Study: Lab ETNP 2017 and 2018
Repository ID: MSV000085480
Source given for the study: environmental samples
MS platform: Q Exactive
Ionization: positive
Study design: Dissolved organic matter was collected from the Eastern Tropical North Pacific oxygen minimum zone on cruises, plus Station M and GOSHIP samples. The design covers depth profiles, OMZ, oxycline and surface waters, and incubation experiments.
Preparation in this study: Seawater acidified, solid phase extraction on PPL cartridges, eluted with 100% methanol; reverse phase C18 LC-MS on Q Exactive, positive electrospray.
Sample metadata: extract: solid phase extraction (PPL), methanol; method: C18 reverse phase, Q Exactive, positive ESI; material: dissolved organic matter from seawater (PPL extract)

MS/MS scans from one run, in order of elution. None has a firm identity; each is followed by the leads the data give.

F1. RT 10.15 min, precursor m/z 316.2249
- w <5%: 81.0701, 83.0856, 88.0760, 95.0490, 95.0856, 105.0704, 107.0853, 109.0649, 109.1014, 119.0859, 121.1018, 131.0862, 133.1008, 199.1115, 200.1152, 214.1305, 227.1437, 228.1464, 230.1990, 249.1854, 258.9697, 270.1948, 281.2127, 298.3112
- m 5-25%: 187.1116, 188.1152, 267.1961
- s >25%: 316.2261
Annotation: Composition C18H31NNaO2+; not identified further. Another ion of the same compound would help confirm this.

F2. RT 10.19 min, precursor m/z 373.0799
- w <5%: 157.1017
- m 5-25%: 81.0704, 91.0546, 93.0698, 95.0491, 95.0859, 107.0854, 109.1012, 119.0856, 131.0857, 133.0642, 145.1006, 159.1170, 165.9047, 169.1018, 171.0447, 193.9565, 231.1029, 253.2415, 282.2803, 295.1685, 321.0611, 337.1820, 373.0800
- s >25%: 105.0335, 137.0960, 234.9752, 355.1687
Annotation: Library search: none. No confident formula. Low-mass fragments fit 169.1018 C13H13+, 159.1170 C12H15+, 137.0960 C9H13O+, 131.0857 C10H11+, 119.0856 C9H11+, 109.1012 C8H13+, 107.0854 C8H11+, 95.0859 C7H11+, 95.0491 C6H7O+, 93.0698 C7H9+, 91.0546 C7H7+, 81.0704 C6H9+.

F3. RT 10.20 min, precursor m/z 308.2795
- w <5%: 83.0858 [C6H11+], 99.1170 [C7H15+], 121.1008, 141.1644, 199.8810, 216.9171, 229.2165, 234.1561, 244.2771, 290.2152
- m 5-25%: 98.9841, 107.0703 [C4H11O3+]
- s >25%: 85.1013 [C6H13+], 89.0598, 133.0860, 151.0966 [C6H15O4+ (loss of C10H23N)], 291.2531 [C16H35O4+ (loss of NH3)]
Annotation: [M+NH4]+ of C16H34O4; a weak lead is 2-[2-(2-decoxyethoxy)ethoxy]ethanol, CCCCCCCCCCOCCOCCOCCO or something close to it. Likely class: Organooxygen compounds. (p = 0.56).
Possible structures for C16H34O4 [M+NH4]+ (probability): 56% 2-[2-(2-decoxyethoxy)ethoxy]ethanol, CCCCCCCCCCOCCOCCOCCO; 11% 2-[2-[2-(8-methylnonoxy)ethoxy]ethoxy]ethanol, CC(C)CCCCCCCOCCOCCOCCO; 33% not listed
